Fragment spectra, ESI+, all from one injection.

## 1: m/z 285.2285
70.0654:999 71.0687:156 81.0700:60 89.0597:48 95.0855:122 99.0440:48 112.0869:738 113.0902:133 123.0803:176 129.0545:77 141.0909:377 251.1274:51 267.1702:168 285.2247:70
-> Tentative composition C14H29N4O2+. A better scan would help confirm this. Confidence 0.73. Eluted at 2.1 min.
Peak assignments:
  141.0909 C8H13O2+
  123.0803 C8H11O+
  112.0869 C5H10N3+
  99.0440 C5H7O2+
  95.0855 C7H11+
  81.0700 C6H9+
  70.0654 C4H8N+

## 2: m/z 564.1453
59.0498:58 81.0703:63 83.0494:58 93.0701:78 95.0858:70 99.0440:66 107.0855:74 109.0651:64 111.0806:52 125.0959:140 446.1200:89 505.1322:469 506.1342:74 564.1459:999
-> By mass alone: 111.0806 C7H11O+, 109.0651 C7H9O+, 107.0855 C8H11+, 95.0858 C7H11+, 93.0701 C7H9+, 83.0494 C5H7O+, 81.0703 C6H9+, 59.0498 C3H7O+. Eluted at 3.2 min.

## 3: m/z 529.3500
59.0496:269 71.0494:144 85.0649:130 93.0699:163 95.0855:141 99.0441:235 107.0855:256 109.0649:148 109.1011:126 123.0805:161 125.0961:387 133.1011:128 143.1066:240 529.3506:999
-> By mass alone: 133.1011 C10H13+, 109.1011 C8H13+, 107.0855 C8H11+, 95.0855 C7H11+, 93.0699 C7H9+, 71.0494 C4H7O+, 59.0496 C3H7O+. Candidate ion formulas, none certain: C32H49O6+, score 0.37. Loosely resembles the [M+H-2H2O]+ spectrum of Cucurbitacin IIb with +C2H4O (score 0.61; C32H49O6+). Eluted at 3.5 min.

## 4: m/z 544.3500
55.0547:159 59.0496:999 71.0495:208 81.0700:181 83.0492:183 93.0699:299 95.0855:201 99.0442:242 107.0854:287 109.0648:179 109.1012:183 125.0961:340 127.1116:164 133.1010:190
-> Ion C28H50NO9+, likely [M+NH4]+ of C28H46O9; structure open. Confidence 0.81. Eluted at 4.0 min.
Peak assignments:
  133.1010 C10H13+
  127.1116 C8H15O+
  125.0961 C8H13O+
  109.1012 C8H13+
  109.0648 C7H9O+
  107.0854 C8H11+
  99.0442 C5H7O2+
  95.0855 C7H11+
  93.0699 C7H9+
  83.0492 C5H7O+
  81.0700 C6H9+
  71.0495 C4H7O+
  59.0496 C3H7O+
  55.0547 C4H7+

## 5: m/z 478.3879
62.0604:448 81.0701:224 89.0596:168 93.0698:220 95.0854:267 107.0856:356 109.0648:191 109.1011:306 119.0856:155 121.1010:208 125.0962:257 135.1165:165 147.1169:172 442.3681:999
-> Tentative composition C29H52NO4+. Confidence 0.83. Eluted at 4.1 min.
Peak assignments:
  442.3681 C29H48NO2+
  147.1169 C11H15+
  135.1165 C10H15+
  125.0962 C8H13O+
  121.1010 C9H13+
  119.0856 C9H11+
  109.1011 C8H13+
  109.0648 C7H9O+
  107.0856 C8H11+
  95.0854 C7H11+
  93.0698 C7H9+
  81.0701 C6H9+
  62.0604 C2H8NO+

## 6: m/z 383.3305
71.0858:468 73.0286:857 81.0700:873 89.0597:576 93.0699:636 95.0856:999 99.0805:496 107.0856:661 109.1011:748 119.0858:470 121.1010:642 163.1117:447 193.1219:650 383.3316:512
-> Tentative composition C27H43O+. Confidence 0.89. Eluted at 4.1 min.
Peak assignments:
  383.3316 precursor
  163.1117 C11H15O+
  121.1010 C9H13+
  119.0858 C9H11+
  109.1011 C8H13+
  107.0856 C8H11+
  99.0805 C6H11O+
  95.0856 C7H11+
  93.0699 C7H9+
  81.0700 C6H9+
  71.0858 C5H11+

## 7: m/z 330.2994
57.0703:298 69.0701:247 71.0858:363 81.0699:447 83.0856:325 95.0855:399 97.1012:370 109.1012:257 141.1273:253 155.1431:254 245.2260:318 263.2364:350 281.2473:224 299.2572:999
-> Ion C19H40NO3+, likely [M+NH4]+ of C19H36O3; structure open. Confidence 0.88. Eluted at 5.6 min.
Peak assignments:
  299.2572 C18H35O3+
  281.2473 C18H33O2+
  263.2364 C18H31O+
  245.2260 C18H29+
  155.1431 C10H19O+
  141.1273 C9H17O+
  109.1012 C8H13+
  97.1012 C7H13+
  95.0855 C7H11+
  83.0856 C6H11+
  81.0699 C6H9+
  71.0858 C5H11+
  69.0701 C5H9+
  57.0703 C4H9+

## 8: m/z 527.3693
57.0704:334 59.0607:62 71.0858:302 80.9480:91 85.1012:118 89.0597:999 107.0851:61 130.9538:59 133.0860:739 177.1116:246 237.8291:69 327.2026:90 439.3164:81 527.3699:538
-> Tentative composition C31H52NaO5+. Another ion of the same compound would help confirm this. Confidence 0.76. Eluted at 5.7 min.
Peak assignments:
  527.3699 precursor
  439.3164 C27H44NaO3+
  107.0851 C8H11+
  85.1012 C6H13+
  71.0858 C5H11+
  57.0704 C4H9+

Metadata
Source given for the study: environmental samples
Instrument: Q Exactive
Study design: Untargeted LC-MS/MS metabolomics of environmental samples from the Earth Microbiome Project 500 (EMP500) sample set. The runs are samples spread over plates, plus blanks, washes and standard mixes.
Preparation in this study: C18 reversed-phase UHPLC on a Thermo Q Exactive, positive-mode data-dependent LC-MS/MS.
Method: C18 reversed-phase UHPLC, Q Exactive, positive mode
Project: EMP 500 Metabolomics
